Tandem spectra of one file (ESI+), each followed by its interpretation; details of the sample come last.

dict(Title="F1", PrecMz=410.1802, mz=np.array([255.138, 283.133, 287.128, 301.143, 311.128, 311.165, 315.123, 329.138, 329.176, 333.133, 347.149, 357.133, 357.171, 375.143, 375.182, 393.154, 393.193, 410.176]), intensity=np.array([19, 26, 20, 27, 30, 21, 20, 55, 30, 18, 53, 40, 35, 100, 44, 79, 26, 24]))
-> Likely formula C20H24O8 ([M+NH4]+, ion C20H28NO8+). tR 5.8 min.

dict(Title="F2", PrecMz=398.1805, Z="1+", mz=np.array([229.122, 243.138, 257.117, 266.107, 271.133, 275.128, 289.144, 299.128, 303.123, 317.139, 317.175, 327.123, 335.149, 345.133, 345.171, 363.144, 363.182, 381.155]), intensity=np.array([18, 18, 20, 15, 30, 17, 23, 35, 18, 63, 14, 16, 49, 51, 23, 100, 22, 61]), ion=["C15H17O2+", "C16H19O2+", "C16H17O3+", "", "C17H19O3+", "C16H19O4+", "C17H21O4+", "C18H19O4+ (loss of CH9NO4)", "C17H19O5+ (loss of C2H9NO3)", "C18H21O5+ (loss of CH7NO3)", "", "", "C18H23O6+ (loss of CH5NO2)", "C19H21O6+ (loss of 2 H2O + NH3)", "", "", "", "C19H25O8+ (loss of NH3)"])
-> Likely formula C19H24O8 ([M+NH4]+, ion C19H28NO8+). Estimated probability 0.99. tR 5.1 min.

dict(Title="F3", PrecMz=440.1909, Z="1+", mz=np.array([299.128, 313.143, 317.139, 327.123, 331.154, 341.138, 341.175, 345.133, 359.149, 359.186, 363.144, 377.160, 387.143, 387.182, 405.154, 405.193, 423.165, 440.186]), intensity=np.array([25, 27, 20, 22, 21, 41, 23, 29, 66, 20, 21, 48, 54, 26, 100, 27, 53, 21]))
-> Likely formula C21H26O9 ([M+NH4]+, ion C21H30NO9+). tR 5.4 min.

dict(Title="F4", PrecMz=216.1959, Z="1+", mz=np.array([81.071, 93.070, 104.071, 107.086, 135.117, 138.103, 142.159, 152.143, 153.128, 181.122, 197.151, 198.149, 216.196]), intensity=np.array([3, 4, 21, 3, 9, 6, 71, 7, 4, 5, 3, 21, 100]), ion=["C6H9+", "C7H9+", "C4H10NO2+", "C8H11+", "C10H15+ (loss of C2H11NO2)", "", "C9H20N+ (loss of C3H6O2)", "C10H18N+ (loss of C2H8O2)", "C10H17O+ (loss of C2H9NO)", "", "", "", "C12H26NO2+ (precursor)"])
-> Likely formula C12H25NO2 ([M+H]+, ion C12H26NO2+). Estimated probability 0.89. tR 5.8 min.

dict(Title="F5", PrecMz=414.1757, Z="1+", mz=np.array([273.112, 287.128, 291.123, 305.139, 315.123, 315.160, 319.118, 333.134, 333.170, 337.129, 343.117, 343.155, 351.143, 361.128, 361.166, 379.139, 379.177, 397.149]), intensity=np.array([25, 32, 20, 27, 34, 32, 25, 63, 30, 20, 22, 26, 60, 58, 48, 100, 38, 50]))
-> Likely formula C19H24O9 ([M+NH4]+, ion C19H28NO9+). tR 5.1 min.

dict(Title="F6", PrecMz=402.1761, Z="1+", mz=np.array([261.113, 275.128, 279.123, 293.139, 303.123, 303.160, 307.118, 321.133, 321.170, 325.128, 331.117, 331.154, 339.144, 349.128, 349.165, 367.139, 367.176, 385.147]), intensity=np.array([26, 31, 27, 31, 45, 36, 37, 65, 32, 29, 24, 27, 58, 66, 47, 100, 38, 36]), ion=["C15H17O4+", "C16H19O4+", "C15H19O5+", "C16H21O5+", "C17H19O5+ (loss of CH9NO4)", "", "C16H19O6+ (loss of C2H9NO3)", "C17H21O6+ (loss of CH7NO3)", "", "C16H21O7+ (loss of C2H7NO2)", "", "", "C17H23O7+ (loss of CH5NO2)", "", "", "", "", ""])
-> Likely formula C18H24O9 ([M+NH4]+, ion C18H28NO9+). Estimated probability 0.95. tR 5.3 min.

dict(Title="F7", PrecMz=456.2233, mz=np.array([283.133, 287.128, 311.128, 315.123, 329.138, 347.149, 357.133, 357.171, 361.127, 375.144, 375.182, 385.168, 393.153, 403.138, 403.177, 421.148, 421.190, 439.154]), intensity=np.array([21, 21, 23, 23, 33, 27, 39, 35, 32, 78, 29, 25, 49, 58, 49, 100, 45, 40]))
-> Likely formula C22H30O9 ([M+NH4]+, ion C22H34NO9+). tR 5.3 min.

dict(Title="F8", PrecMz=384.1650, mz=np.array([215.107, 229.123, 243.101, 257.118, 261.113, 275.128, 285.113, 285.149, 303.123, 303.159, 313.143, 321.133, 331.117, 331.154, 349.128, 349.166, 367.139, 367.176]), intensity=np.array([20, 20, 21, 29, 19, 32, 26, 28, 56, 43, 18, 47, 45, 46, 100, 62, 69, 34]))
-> Likely formula C18H22O8 ([M+NH4]+, ion C18H26NO8+). tR 5.1 min.

dict(Title="F9", PrecMz=470.2017, Z="1+", mz=np.array([283.133, 297.149, 311.128, 325.143, 329.139, 343.154, 357.133, 371.149, 371.187, 375.144, 389.158, 399.137, 399.190, 407.172, 417.149, 417.196, 435.162, 453.176]), intensity=np.array([18, 18, 22, 25, 23, 29, 22, 46, 20, 30, 66, 25, 19, 33, 61, 22, 100, 36]), ion=["", "C19H21O3+", "C19H19O4+", "", "C19H21O5+", "C20H23O5+", "", "", "", "C20H23O7+ (loss of C2H9NO3)", "", "", "C19H29NO8+•", "C21H27O8+ (loss of CH5NO2)", "", "", "", "C22H29O10+ (loss of NH3)"])
-> Likely formula C22H28O10 ([M+NH4]+, ion C22H32NO10+). Estimated probability 0.95. tR 5.5 min.

dict(Title="F10", PrecMz=397.1494, mz=np.array([189.091, 227.107, 229.123, 245.117, 273.112, 287.128, 315.122, 315.159, 333.133, 351.144, 361.128, 361.166, 362.129, 362.165, 379.135, 380.132, 380.183, 397.150]), intensity=np.array([38, 46, 36, 49, 45, 43, 48, 47, 63, 40, 44, 45, 46, 50, 100, 39, 39, 45]), ion=["C12H13O2+", "C15H15O2+", "C15H17O2+", "", "C16H17O4+", "C17H19O4+", "", "", "C18H21O6+ (loss of CH2O2 + H2O)", "", "", "", "", "", "", "", "", "C19H25O9+ (precursor)"])
-> Ion formula C19H25O9+; adduct and structure open. Estimated probability 0.94. tR 5.1 min.
Ranked candidates for C19H24O9 [M+H]+: CC1=CC(=O)OC1C1(C)CC2OC(=O)C(O)C3(O)C4(C)OCC23C1C(O)C4O: 7%; CC1=CC(=O)OC1C1(C)CC(O)C23COC4(C)C(OC(=O)C(O)C42O)C(O)C13: 4%; other: 89%

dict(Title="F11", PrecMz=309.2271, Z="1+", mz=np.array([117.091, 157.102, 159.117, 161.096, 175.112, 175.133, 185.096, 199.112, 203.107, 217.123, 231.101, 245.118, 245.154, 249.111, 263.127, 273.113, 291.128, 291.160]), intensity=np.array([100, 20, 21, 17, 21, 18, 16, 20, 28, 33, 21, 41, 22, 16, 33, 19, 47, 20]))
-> Likely formula C15H32O6 ([M+H]+, ion C15H33O6+). Much of the strong signal is not assigned to this ion. tR 5.5 min.

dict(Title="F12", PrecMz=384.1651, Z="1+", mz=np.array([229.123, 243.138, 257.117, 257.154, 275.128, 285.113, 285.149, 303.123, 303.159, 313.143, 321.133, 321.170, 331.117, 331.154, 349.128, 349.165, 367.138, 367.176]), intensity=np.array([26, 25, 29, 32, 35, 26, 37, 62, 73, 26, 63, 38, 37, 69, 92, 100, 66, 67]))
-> Likely formula C18H22O8 ([M+NH4]+, ion C18H26NO8+). tR 5.5 min.

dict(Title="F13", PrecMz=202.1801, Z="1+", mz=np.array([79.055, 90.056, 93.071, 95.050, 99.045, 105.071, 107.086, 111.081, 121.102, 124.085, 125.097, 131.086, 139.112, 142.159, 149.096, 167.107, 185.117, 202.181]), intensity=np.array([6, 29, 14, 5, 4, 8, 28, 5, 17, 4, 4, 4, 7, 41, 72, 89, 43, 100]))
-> Likely formula C11H23NO2 ([M+H]+, ion C11H24NO2+). tR 5.2 min.

dict(Title="F14", PrecMz=454.2065, Z="1+", mz=np.array([267.139, 295.133, 309.149, 313.144, 327.160, 341.139, 345.133, 345.171, 355.154, 359.150, 373.127, 373.165, 383.147, 391.180, 401.160, 419.129, 419.175, 437.189]), intensity=np.array([19, 20, 27, 24, 33, 23, 21, 22, 51, 25, 25, 57, 26, 37, 73, 30, 100, 41]), ion=["", "C19H19O3+", "C20H21O3+", "C19H21O4+", "C20H23O4+", "C20H21O5+", "C19H21O6+", "C20H25O5+", "C21H23O5+ (loss of CH9NO4)", "C20H23O6+ (loss of C2H9NO3)", "", "C21H25O6+ (loss of CH7NO3)", "", "", "C22H25O7+ (loss of 2 H2O + NH3)", "", "", ""])
-> Likely formula C22H28O9 ([M+NH4]+, ion C22H32NO9+). Estimated probability 0.95. tR 5.4 min.

dict(Title="F15", PrecMz=458.2025, Z="1+", mz=np.array([123.081, 299.128, 317.139, 331.154, 345.134, 349.165, 359.149, 359.187, 363.144, 377.160, 387.138, 387.186, 391.138, 395.172, 405.149, 405.194, 423.162, 441.177]), intensity=np.array([24, 27, 32, 36, 35, 29, 52, 26, 43, 71, 27, 32, 37, 49, 79, 33, 100, 31]), ion=["C8H11O+", "C18H19O4+", "C18H21O5+", "C19H23O5+", "C19H21O6+", "C19H25O6+", "", "", "C19H23O7+ (loss of C2H9NO3)", "C20H25O7+ (loss of CH7NO3)", "", "", "", "C20H27O8+ (loss of CH5NO2)", "", "", "", "C21H29O10+ (loss of NH3)"])
-> Likely formula C21H28O10 ([M+NH4]+, ion C21H32NO10+). Estimated probability 0.96. tR 5.8 min.

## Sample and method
Source given for the study: environmental samples
Acquired on: Q Exactive
Preparation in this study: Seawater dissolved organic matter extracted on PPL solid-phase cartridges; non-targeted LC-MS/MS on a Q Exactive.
Extract: PPL solid-phase extraction
Material: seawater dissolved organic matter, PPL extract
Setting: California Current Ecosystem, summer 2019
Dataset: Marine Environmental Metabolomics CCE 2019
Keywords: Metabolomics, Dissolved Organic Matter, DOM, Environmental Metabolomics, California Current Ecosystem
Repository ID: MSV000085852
